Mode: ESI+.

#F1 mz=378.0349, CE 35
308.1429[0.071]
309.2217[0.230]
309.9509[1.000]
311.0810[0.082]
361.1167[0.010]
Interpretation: Likely inorganic or metal-containing ion. This scan alone may not settle the call. Estimated probability 0.78. Elutes at 22.4 min.

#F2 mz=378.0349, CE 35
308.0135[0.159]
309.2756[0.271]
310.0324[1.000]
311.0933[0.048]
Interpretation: Likely inorganic or metal-containing ion. This scan alone may not settle the call. Estimated probability 0.78. Elutes at 22.5 min.

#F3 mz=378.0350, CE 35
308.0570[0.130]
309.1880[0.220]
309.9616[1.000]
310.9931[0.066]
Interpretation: Likely inorganic or metal-containing ion. This scan alone may not settle the call. Estimated probability 0.78. Elutes at 22.5 min.

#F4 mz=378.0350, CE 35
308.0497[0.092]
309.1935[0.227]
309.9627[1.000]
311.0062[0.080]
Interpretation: Likely inorganic or metal-containing ion. This scan alone may not settle the call. Estimated probability 0.78. Elutes at 22.5 min.

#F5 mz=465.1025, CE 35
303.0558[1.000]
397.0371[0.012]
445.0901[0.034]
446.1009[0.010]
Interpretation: Tentative composition C21H21O12+. Elutes at 22.6 min.

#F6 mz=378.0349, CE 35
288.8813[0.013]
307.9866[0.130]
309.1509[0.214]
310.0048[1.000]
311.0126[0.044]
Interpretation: Likely inorganic or metal-containing ion. This scan alone may not settle the call. Estimated probability 0.78. Elutes at 22.6 min.

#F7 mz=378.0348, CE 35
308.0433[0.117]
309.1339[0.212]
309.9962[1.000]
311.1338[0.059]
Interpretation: Likely inorganic or metal-containing ion. This scan alone may not settle the call. Estimated probability 0.78. Elutes at 22.6 min.

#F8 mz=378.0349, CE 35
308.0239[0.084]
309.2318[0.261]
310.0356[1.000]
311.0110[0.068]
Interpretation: Likely inorganic or metal-containing ion. This scan alone may not settle the call. Estimated probability 0.78. Elutes at 22.7 min.

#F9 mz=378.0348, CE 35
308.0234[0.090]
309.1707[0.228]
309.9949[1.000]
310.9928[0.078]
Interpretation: Likely inorganic or metal-containing ion. This scan alone may not settle the call. Estimated probability 0.78. Elutes at 22.7 min.

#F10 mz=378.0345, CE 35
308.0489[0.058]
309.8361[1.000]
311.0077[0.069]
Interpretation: Likely inorganic or metal-containing ion. This scan alone may not settle the call. Estimated probability 0.78. Elutes at 22.7 min.

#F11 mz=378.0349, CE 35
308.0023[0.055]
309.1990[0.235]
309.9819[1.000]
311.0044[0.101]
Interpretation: Likely inorganic or metal-containing ion. This scan alone may not settle the call. Estimated probability 0.78. Elutes at 22.7 min.

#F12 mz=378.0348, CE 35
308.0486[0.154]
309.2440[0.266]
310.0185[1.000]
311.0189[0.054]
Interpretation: Likely inorganic or metal-containing ion. This scan alone may not settle the call. Estimated probability 0.78. Elutes at 22.8 min.

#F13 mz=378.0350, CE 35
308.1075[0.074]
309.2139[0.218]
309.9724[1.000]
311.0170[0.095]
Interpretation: Likely inorganic or metal-containing ion. This scan alone may not settle the call. Estimated probability 0.78. Elutes at 22.8 min.

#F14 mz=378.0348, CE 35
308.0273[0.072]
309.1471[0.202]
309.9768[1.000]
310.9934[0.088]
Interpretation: Likely inorganic or metal-containing ion. This scan alone may not settle the call. Estimated probability 0.78. Elutes at 22.8 min.

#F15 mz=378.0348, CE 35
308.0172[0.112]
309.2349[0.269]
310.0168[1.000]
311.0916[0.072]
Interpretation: Likely inorganic or metal-containing ion. This scan alone may not settle the call. Estimated probability 0.78. Elutes at 22.9 min.

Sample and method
Listed for the study as a whole: Jatropha curcas, blank sample
Acquired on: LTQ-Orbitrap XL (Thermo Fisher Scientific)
Sample metadata: organism: Jatropha curcas; dev stage: stage 1 (female flower-buds); tissue: fruit; isolate: KDRI2022_SE15_JC0001
Project: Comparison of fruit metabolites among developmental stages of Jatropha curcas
